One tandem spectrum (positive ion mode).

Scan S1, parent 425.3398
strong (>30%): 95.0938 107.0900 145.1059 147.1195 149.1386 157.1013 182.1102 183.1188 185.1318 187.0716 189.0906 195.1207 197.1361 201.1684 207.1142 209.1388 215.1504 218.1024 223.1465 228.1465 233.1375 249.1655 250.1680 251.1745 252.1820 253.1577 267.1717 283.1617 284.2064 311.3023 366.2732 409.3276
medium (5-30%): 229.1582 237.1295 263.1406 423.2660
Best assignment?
Best ion formula, uncertain: C29H45O2+. Some main peaks are unassigned, so the spectrum may be mixed. Observed at 7.5 min.

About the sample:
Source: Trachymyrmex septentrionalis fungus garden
Instrument: maXis
Sample: treatment: Trichoderma sp. JKS1884; time: day 4; extract: dichloromethane:methanol 2:1; material: fungus garden
Dataset: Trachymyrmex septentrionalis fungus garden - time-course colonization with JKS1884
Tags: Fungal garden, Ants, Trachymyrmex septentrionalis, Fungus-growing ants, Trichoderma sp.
